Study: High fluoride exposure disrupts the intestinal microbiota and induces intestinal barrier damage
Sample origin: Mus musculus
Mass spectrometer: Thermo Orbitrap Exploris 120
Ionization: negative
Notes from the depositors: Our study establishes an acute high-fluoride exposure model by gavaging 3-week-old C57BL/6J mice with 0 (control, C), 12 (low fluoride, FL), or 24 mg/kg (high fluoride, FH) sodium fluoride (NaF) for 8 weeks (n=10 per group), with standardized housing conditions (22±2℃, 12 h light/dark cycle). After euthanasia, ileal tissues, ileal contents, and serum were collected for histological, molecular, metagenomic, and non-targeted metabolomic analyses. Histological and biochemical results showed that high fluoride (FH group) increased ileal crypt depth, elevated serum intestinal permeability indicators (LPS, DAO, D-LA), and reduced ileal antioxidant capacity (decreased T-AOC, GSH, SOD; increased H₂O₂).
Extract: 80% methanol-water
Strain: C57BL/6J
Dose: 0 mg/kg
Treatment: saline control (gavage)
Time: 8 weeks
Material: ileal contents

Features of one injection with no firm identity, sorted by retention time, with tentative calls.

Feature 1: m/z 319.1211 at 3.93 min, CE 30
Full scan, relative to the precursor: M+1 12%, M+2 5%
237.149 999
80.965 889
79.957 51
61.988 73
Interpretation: Candidate ion formulas, none certain: C14H23O6S- (score 0.87, explains 72%). Top candidate: [M-H]- of C14H24O6S. Under C14H23O6S-: peaks explained: 237.149 C14H21O3-, 80.965 HO3S-. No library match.

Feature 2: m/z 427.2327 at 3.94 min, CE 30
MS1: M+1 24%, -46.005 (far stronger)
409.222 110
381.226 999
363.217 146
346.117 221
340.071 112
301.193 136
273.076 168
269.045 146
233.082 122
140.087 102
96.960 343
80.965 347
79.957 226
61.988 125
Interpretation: Tentative composition C22H35O8-.

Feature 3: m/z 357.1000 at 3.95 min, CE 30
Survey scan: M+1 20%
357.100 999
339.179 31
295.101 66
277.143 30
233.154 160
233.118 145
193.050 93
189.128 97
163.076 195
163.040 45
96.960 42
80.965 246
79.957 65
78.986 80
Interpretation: Mass differences fit SO3 to 277.143. Candidate ion formulas, none certain: C16H21O7S- (score 0.41, explains 87%). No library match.

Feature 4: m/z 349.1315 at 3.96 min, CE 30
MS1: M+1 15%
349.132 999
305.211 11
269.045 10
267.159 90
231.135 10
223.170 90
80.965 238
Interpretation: Candidate ion formulas, none certain: C15H25O7S- (score 0.24, explains 61%). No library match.

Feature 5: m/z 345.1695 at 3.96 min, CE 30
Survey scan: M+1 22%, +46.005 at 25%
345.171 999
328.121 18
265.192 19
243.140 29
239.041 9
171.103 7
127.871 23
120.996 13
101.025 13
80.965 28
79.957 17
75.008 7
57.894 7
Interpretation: Formula: undetermined. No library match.

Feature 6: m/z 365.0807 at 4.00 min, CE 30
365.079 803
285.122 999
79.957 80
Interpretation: Ion C16H17N2O6S-, likely [M-H]- of C16H18N2O6S; structure open.

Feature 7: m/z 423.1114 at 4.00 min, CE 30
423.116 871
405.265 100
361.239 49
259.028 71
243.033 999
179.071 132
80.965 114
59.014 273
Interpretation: Candidate ion formulas, none certain: C20H23O8S- (score 0.79, explains 82%). Under C20H23O8S-: assigned ions: 259.028 C10H11O6S-, 243.033 C10H11O5S-, 179.071 C10H11O3-, 80.965 HO3S-, 59.014 C2H3O2-. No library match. The spectrum may be mixed.

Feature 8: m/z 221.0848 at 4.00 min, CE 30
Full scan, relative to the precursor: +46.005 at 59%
221.085 766 precursor
96.960 999 HO4S- (loss of C9H16)
80.965 800 HO3S- (loss of C9H16O)
79.957 86
Interpretation: Ion C9H17O4S-, likely [M-H]- of C9H18O4S; structure open.

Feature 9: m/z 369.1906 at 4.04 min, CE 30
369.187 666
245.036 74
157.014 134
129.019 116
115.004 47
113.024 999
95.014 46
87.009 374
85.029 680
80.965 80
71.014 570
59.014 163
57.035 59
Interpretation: Candidate ion formulas, none certain: C19H29O7- (score 0.82, explains 76%). Top candidate: [M-H]- of C19H30O7. Under C19H29O7-: main product ions: 157.014 C6H5O5-, 129.019 C5H5O4-, 115.004 C4H3O4-, 113.024 C5H5O3-, 95.014 C5H3O2-, 87.009 C3H3O3-, 85.029 C4H5O2-, 71.014 C3H3O2-, 59.014 C2H3O2-, 57.035 C3H5O-. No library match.

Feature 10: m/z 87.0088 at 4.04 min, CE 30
87.009 999 precursor
83.629 13
74.967 12
53.619 12
43.019 65 C2H3O- (loss of CO2)
42.534 11
Interpretation: Composition C3H3O3-; not identified further. A better scan would help confirm this.

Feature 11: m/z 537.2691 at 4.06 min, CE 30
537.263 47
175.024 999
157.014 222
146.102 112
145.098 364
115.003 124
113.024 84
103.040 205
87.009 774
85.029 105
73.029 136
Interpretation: Formula: undetermined. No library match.

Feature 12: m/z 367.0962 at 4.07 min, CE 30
367.095 999 precursor
287.139 788 C16H19N2O3- (loss of SO3)
285.123 50 C16H17N2O3- (loss of H2O3S)
241.126 34
80.965 41 HO3S-
79.957 94
Interpretation: Ion C16H19N2O6S-, likely [M-H]- of C16H20N2O6S; structure open.

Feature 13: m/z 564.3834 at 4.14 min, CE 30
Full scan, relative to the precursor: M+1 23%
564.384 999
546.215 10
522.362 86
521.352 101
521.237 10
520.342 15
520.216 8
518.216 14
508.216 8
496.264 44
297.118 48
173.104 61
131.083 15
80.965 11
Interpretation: Composition C30H51N4O6-; not identified further. What was isolated is the M+1 isotope of that ion.

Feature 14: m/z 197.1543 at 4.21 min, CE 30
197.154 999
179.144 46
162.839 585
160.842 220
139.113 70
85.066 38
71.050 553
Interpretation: Ion C12H21O2-, likely [M-H]- of C12H22O2; structure open. The spectrum may be mixed.

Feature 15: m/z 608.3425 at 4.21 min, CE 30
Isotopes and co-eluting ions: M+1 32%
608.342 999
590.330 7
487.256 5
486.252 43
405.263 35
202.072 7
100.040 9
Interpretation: Mass differences fit C8H13NO5 to 405.263. Formula: undetermined. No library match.
